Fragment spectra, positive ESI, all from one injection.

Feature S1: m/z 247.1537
{"ions": {"229.123": 28, "211.133": [36, "C12H19O3+ loss of 2 H2O"], "211.097": 43, "193.123": [44, "C12H17O2+ loss of 3 H2O"], "193.086": 52, "175.112": [28, "C12H15O+ loss of H8O4"], "169.123": [46, "C10H17O2+ loss of C2H6O3"], "151.112": [26, "C10H15O+ loss of C2H8O4"], "147.117": [35, "C11H15+"], "133.101": [100, "C10H13+"], "123.081": [40, "C8H11O+"], "119.086": [32, "C9H11+"], "107.086": [38, "C8H11+"], "95.086": [38, "C7H11+"]}}
Assignment: Likely formula C12H22O5 ([M+H]+, ion C12H23O5+). (p = 0.87). Elutes at 602 s.

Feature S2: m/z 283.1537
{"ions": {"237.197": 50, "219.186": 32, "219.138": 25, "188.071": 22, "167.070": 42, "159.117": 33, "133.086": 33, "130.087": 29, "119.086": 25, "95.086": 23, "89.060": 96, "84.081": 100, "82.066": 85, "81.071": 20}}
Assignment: Mass differences fit CH2O2 + H2O to 219.138. Low-mass fragments fit 159.117 C12H15+, 119.086 C9H11+, 95.086 C7H11+, 89.060 C4H9O2+, 84.081 C5H10N+, 82.066 C5H8N+, 81.071 C6H9+. Formula: undetermined. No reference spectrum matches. Elutes at 600 s.

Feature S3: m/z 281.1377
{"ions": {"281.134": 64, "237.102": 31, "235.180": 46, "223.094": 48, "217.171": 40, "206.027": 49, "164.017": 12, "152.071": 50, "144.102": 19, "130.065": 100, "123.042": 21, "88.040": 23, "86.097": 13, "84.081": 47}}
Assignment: Low-mass fragments fit 130.065 C9H8N+, 88.040 C3H6NO2+, 86.097 C5H12N+, 84.081 C5H10N+. Formula: undetermined. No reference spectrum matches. Elutes at 602 s.

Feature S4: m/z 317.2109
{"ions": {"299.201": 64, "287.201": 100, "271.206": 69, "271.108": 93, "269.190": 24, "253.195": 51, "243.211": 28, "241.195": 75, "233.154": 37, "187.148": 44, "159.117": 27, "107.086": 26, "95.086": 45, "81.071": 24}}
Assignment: Mass differences fit H2O to 299.201, CH2O to 287.201, CH2O2 to 271.206, CH2O2 + H2O to 253.195. Low-mass fragments fit 159.117 C12H15+, 107.086 C8H11+, 95.086 C7H11+, 81.071 C6H9+. Formula: undetermined. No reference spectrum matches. Elutes at 599 s.

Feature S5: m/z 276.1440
{"ions": {"258.171": 46, "240.160": 62, "223.097": [37, "C12H15O4+ loss of 2 H2O + NH3"], "212.128": [24, "C11H18NO3+ loss of CH2O2 + H2O"], "205.086": [15, "C12H13O3+ loss of H9NO3"], "194.118": [15, "C11H16NO2+ loss of CH6O4"], "165.128": [15, "C11H17O+"], "137.133": [100, "C10H17+"], "130.087": [29, "C6H12NO2+"], "106.050": [24, "C3H8NO3+"], "95.086": [16, "C7H11+"], "84.081": [19, "C5H10N+"], "81.071": [14, "C6H9+"], "60.045": [18, "C2H6NO+"]}}
Assignment: Best ion formula, uncertain: C12H22NO6+. (p = 0.83). Elutes at 601 s.
Ranked candidates for C12H21NO6 [M+H]+: 2-nitrododecanedioic acid, O=C(O)CCCCCCCCCC(C(=O)O)[N+](=O)[O-] (21%); none of these (79%)

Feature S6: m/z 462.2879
{"ions": {"189.113": [4, "C9H17O4+"], "150.059": [100, "C5H12NO2S+"], "133.032": [55, "C5H9O2S+"], "125.096": [9, "C8H13O+"], "107.086": 3, "104.053": [53, "C4H10NS+"], "102.055": [7, "C4H8NO2+"], "99.081": 4, "97.102": [7, "C7H13+"], "86.097": 3, "84.081": 3, "71.086": 3, "61.011": 4, "56.050": [10, "C3H6N+"]}}
Assignment: Best ion formula, uncertain: C23H44NO6S+. (p = 0.72). Elutes at 600 s.

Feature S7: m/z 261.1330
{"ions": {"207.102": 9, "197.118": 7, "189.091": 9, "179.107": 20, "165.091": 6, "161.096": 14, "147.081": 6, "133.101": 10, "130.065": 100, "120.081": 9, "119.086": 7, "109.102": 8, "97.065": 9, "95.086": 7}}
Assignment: Best ion formula, uncertain: C12H21O6+. Much of the strong signal is not assigned to this ion. Elutes at 600 s.

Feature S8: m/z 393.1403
{"ions": {"393.141": [100, "C17H21N4O7+ (precursor)"], "375.265": 20, "375.130": [10, "C17H19N4O6+ loss of H2O"], "358.238": 6, "259.083": 77, "109.102": [6, "C8H13+"], "109.065": [7, "C7H9O+"], "99.045": [8, "C5H7O2+"], "95.050": [19, "C6H7O+"], "85.065": [9, "C5H9O+"], "81.071": [7, "C6H9+"], "72.082": [13, "C4H10N+"], "70.066": [11, "C4H8N+"], "69.034": [6, "C4H5O+"]}}
Assignment: Tentatively COc1cc2c(cc1C)nc1c(=O)[nH]c(=O)nc-1n2CC(O)C(O)C(O)CO or a related isomer (C17H20N4O7, [M+H]+). (p = 0.51). Elutes at 600 s.

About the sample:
Organism: Mus musculus
Acquired on: Q-Exactive
Preparation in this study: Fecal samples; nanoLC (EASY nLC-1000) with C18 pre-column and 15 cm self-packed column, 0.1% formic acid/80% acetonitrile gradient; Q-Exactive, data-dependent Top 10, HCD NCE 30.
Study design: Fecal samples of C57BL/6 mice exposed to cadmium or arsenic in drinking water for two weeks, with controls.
Medium: drinking water
Strain: C57BL/6
Time: 2 weeks exposure
Method: nanoLC Q-Exactive positive DDA
Material: feces
Title: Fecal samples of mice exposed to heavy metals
